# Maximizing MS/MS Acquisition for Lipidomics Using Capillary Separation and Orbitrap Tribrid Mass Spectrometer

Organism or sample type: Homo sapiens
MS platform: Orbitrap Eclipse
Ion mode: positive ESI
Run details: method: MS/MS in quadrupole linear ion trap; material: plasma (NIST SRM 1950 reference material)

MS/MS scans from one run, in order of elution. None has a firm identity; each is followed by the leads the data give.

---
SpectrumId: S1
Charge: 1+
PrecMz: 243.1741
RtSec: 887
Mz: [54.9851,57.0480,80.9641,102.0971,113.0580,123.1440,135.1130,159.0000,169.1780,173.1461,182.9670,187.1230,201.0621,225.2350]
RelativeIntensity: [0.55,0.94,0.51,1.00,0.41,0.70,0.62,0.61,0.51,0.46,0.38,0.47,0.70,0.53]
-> No confident formula. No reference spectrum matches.

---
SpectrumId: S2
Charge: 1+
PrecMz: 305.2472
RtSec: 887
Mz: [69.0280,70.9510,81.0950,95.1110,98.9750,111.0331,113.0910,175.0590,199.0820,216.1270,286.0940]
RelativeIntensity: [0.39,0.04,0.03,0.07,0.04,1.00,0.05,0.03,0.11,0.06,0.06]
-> Best ion formula, uncertain: C20H33O2+. This scan alone may not settle the call. Some main peaks are unassigned, so the spectrum may be mixed.

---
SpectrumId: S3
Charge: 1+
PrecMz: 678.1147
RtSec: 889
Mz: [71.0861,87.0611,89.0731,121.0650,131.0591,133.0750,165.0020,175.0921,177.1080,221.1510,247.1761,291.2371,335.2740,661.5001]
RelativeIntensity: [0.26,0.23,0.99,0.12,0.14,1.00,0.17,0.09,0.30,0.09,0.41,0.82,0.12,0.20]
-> No confident formula. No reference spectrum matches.

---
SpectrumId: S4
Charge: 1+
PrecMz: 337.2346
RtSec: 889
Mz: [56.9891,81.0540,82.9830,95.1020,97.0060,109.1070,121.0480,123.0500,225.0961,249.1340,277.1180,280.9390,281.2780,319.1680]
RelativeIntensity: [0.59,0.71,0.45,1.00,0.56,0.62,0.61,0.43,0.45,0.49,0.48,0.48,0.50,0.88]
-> No confident formula. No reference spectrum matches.

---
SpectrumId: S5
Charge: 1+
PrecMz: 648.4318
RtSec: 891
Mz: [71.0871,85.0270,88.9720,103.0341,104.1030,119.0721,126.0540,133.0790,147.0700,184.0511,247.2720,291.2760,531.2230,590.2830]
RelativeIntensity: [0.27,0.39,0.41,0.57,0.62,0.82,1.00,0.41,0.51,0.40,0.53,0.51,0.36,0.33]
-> Best ion formula, uncertain: C33H62NO11+. Some main peaks are unassigned, so the spectrum may be mixed.

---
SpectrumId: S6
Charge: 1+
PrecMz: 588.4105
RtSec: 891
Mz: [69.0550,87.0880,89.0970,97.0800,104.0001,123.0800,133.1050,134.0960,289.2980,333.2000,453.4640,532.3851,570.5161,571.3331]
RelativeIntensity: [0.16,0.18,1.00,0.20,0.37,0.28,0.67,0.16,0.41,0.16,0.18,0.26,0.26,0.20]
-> No confident formula. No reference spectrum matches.

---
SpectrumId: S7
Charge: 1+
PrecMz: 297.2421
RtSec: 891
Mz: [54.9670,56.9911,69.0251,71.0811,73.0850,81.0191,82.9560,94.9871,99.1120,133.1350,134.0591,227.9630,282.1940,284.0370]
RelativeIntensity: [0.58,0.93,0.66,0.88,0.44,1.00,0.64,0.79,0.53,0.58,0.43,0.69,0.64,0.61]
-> No confident formula. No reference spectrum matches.

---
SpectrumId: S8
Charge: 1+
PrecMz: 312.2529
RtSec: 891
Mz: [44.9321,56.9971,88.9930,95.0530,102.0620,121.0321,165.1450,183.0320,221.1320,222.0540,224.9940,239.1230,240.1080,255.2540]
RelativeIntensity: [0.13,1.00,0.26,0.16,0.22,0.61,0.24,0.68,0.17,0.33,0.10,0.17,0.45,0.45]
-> No confident formula. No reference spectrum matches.

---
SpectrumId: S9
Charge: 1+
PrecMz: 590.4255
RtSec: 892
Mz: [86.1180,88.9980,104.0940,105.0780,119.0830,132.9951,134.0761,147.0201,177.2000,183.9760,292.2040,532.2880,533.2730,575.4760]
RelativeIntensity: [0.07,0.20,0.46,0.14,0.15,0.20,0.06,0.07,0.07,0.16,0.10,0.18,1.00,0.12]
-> Best ion formula, uncertain: C31H60NO9+. This scan alone may not settle the call. Some main peaks are unassigned, so the spectrum may be mixed.

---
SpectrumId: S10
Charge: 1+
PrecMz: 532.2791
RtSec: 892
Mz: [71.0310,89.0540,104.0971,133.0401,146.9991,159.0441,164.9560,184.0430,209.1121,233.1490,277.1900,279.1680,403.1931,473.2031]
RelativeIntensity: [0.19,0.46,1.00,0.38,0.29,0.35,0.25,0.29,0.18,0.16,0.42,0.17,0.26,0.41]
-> Precursor loses C3H9N to 473.2031. No confident formula. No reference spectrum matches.

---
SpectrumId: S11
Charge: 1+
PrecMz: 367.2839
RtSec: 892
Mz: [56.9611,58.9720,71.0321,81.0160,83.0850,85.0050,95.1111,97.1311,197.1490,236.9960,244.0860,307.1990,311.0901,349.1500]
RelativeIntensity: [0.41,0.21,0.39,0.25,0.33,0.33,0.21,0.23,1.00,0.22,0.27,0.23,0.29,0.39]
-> Best ion formula, uncertain: C22H39O4+.

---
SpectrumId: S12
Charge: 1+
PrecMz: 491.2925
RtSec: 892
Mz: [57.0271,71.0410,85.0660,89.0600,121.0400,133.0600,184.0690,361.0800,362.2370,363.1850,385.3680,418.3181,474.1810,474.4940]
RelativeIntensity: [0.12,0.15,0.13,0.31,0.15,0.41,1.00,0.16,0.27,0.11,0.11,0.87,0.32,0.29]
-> No confident formula. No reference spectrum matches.

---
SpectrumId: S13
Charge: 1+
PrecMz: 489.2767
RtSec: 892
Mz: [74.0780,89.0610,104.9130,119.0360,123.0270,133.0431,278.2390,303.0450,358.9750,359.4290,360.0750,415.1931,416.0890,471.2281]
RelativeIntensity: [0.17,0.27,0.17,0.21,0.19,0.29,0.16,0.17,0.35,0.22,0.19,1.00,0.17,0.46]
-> No confident formula. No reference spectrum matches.

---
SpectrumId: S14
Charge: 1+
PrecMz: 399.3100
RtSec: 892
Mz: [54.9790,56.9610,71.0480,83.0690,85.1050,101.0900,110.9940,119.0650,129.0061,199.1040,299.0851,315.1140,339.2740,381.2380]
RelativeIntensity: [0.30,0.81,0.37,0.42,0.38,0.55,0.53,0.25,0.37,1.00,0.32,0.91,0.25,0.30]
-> Best ion formula, uncertain: C23H43O5+. This scan alone may not settle the call. Some main peaks are unassigned, so the spectrum may be mixed.

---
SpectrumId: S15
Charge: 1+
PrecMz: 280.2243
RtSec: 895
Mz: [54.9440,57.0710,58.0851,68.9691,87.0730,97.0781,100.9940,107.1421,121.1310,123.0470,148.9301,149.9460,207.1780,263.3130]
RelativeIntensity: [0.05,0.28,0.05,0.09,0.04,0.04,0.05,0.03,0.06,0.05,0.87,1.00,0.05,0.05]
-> Best ion formula, uncertain: C15H31NNaO2+. This ion alone may not settle the call. Some main peaks are unassigned, so the spectrum may be mixed.

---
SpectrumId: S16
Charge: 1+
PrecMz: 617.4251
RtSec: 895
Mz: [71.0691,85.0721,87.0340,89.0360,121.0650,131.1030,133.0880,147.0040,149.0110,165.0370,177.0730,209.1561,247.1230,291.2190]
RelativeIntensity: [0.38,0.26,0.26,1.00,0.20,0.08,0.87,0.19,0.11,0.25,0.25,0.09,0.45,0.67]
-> Best ion formula, uncertain: C33H61O10+. This scan alone may not settle the call. Some main peaks are unassigned, so the spectrum may be mixed.

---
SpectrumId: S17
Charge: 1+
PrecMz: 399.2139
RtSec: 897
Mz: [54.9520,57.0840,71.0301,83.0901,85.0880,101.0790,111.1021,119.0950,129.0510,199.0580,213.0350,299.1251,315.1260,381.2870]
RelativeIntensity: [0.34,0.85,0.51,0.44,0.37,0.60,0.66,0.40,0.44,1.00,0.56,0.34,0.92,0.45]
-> Best ion formula, uncertain: C22H32NaO5+.

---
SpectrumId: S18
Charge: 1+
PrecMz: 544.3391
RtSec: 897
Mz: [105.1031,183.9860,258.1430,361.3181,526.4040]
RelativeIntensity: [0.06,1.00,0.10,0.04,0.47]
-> Ion formula C28H51NO7P+; adduct and structure open. This scan alone may not settle the call.

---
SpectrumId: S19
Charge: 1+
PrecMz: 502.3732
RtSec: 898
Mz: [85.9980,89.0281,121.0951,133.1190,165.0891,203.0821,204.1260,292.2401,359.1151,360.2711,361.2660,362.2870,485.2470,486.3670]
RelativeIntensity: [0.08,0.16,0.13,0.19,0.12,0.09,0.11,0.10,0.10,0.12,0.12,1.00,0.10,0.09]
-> Ion formula C27H52NO7+; adduct and structure open. This scan alone may not settle the call.

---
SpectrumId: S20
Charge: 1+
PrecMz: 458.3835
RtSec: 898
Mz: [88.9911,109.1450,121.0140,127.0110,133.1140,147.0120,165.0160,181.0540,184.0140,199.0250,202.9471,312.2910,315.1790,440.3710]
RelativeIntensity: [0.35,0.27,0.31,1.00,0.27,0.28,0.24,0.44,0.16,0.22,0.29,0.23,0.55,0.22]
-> Precursor loses H2O to 440.3710. No confident formula. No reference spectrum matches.

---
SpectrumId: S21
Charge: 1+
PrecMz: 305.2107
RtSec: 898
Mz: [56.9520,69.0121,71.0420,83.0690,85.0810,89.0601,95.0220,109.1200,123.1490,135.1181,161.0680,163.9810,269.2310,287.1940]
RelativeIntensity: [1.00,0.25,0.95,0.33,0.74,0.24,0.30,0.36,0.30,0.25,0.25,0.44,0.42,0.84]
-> Best ion formula, uncertain: C19H29O3+. Some main peaks are unassigned, so the spectrum may be mixed.

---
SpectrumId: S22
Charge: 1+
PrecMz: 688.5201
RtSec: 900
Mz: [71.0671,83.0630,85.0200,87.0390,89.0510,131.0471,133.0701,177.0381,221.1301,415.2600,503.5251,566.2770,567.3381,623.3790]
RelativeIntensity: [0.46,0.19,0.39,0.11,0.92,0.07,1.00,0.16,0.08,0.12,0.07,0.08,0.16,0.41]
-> Best ion formula, uncertain: C34H74NO12+. This scan alone may not settle the call. Some main peaks are unassigned, so the spectrum may be mixed.

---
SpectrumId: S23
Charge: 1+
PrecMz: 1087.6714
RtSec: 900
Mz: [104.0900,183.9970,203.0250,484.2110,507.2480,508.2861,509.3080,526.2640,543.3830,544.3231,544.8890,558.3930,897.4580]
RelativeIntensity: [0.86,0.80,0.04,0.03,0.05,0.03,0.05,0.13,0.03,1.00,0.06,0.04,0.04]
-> Ion formula C56H101N2O14P2+; adduct and structure open. This scan alone may not settle the call. Some main peaks are unassigned, so the spectrum may be mixed.

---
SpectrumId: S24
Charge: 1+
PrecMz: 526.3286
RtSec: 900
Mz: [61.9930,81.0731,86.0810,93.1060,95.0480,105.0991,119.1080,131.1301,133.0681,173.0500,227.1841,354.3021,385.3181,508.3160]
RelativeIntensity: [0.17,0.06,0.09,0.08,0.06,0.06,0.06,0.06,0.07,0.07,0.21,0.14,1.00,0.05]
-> Best ion formula, uncertain: C28H49NO6P+. This ion alone may not settle the call.

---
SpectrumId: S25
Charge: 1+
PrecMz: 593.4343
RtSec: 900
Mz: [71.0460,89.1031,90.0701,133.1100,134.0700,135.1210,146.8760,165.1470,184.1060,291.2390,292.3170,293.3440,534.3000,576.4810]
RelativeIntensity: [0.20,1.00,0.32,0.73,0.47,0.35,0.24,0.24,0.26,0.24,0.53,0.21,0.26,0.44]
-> No confident formula. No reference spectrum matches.

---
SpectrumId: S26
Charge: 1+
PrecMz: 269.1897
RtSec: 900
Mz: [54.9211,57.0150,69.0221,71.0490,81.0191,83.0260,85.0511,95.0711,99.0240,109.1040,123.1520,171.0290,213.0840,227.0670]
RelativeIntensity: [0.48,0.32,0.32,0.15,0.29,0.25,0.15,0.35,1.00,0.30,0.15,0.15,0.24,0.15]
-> No confident formula. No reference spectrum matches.

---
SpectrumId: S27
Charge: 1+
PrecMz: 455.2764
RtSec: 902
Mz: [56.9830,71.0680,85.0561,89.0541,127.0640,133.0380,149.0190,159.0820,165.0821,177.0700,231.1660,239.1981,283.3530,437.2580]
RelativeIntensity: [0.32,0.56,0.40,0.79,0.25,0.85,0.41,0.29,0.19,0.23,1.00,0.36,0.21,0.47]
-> No confident formula. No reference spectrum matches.

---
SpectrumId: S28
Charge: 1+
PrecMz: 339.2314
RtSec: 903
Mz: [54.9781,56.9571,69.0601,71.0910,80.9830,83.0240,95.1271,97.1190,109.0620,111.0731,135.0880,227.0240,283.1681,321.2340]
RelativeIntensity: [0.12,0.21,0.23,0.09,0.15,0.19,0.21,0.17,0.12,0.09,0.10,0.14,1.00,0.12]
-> Precursor loses C4H8 to 283.1681. No confident formula. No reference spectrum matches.

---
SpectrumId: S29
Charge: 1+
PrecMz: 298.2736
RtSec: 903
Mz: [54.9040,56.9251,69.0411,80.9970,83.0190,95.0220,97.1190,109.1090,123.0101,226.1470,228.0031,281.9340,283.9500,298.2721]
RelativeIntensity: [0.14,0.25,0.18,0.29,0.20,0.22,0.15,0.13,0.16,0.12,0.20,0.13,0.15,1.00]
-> Best ion formula, uncertain: C18H36NO2+. Some main peaks are unassigned, so the spectrum may be mixed.
